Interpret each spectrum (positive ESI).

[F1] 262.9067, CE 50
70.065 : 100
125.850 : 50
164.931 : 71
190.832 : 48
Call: Likely inorganic or metal-containing ion. Confidence 0.65. Eluted at 13.6 min.

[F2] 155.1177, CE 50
42.042 : 26
86.097 : 100 <C5H12N+>
90.105 : 23
93.992 : 33
155.117 : 38 <C8H15N2O+ (precursor)>
Call: Ion C8H15N2O+, likely [M+H]+ of C8H14N2O; structure open. Confidence 0.70. Eluted at 13.6 min.

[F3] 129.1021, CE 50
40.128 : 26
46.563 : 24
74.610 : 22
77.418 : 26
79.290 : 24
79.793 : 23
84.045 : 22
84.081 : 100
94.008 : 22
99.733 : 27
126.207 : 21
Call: Ion C6H13N2O+, likely [M+H]+ of C6H12N2O; structure open. Much of the strong signal is not assigned to this ion. Eluted at 13.6 min.

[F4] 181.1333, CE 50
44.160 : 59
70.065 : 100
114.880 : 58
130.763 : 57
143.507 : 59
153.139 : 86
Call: Ion C10H17N2O+, likely [M+H]+ of C10H16N2O; structure open. Much of the strong signal is not assigned to this ion. Eluted at 13.6 min.

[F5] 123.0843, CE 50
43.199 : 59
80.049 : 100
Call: Best ion formula, uncertain: C4H12NO3+. The selected precursor is its M+1 isotope peak. Eluted at 13.6 min.

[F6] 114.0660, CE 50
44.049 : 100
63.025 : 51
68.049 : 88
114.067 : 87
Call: Ion C4H8N3O+, likely [M+H]+ of C4H7N3O; structure open. The spectrum may be mixed. Eluted at 13.6 min.

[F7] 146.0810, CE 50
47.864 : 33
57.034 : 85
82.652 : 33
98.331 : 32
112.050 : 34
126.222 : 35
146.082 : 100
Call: Best ion formula, uncertain: C6H12NO3+. This scan alone may not settle the call. Eluted at 13.6 min.

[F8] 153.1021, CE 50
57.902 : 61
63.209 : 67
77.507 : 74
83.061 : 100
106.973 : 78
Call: Best ion formula, uncertain: C8H13N2O+. Much of the strong signal is not assigned to this ion. Eluted at 13.6 min.

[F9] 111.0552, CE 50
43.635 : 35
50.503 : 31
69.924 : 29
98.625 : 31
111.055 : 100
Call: The ion is C5H7N2O+. This scan alone may not settle the call. Eluted at 13.6 min.

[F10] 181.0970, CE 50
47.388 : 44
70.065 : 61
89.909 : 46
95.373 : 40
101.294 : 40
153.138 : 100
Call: The ion is C9H13N2O2+. This scan alone may not settle the call. Much of the strong signal is not assigned to this ion. The spectrum may be mixed. Eluted at 13.6 min.

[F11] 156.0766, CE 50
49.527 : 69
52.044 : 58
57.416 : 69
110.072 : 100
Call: The ion is C6H10N3O2+. This scan alone may not settle the call. Much of the strong signal is not assigned to this ion. The spectrum may be mixed. Eluted at 13.6 min.

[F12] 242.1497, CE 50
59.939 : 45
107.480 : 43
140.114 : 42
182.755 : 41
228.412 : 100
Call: The ion is C11H20N3O3+. This ion alone may not settle the call. Much of the strong signal is not assigned to this ion. The spectrum may be mixed. Eluted at 13.7 min.

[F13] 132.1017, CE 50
44.049 : 11 <C2H6N+>
56.050 : 3
57.034 : 13 <C3H5O+>
58.065 : 6 <C3H8N+>
69.070 : 7 <C5H9+>
86.060 : 4 <C4H8NO+>
86.096 : 100 <C5H12N+>
132.102 : 4 <C6H14NO2+ (precursor)>
Call: Likely Leucine, CC(C)CC(N)C(=O)O or a close isomer (C6H13NO2, [M+H]+). Likely class: Carboxylic acids and derivatives. Confidence 0.82. Eluted at 13.7 min.
Chance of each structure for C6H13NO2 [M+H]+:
Leucine, CC(C)CC(N)C(=O)O, p=0.82
other, p=0.18

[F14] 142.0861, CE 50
70.065 : 100 <C4H8N+>
80.081 : 37
102.480 : 34
142.086 : 70 <C7H12NO2+ (precursor)>
Call: The ion is C7H12NO2+. This scan alone may not settle the call. Confidence 0.98. Eluted at 13.7 min.

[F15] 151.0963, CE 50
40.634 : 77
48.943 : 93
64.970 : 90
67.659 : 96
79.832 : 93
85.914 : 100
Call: Best ion formula, uncertain: C6H15O4+. Much of the strong signal is not assigned to this ion. The spectrum may be mixed. Eluted at 13.7 min.

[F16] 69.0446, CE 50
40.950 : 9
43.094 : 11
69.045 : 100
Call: The ion is C3H5N2+. May be an in-source fragment. Eluted at 13.7 min.

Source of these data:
Mass spectrometer: Thermo Orbitrap Exploris 240
Run type: blank
Run details: material: Bacterial cells
Dataset: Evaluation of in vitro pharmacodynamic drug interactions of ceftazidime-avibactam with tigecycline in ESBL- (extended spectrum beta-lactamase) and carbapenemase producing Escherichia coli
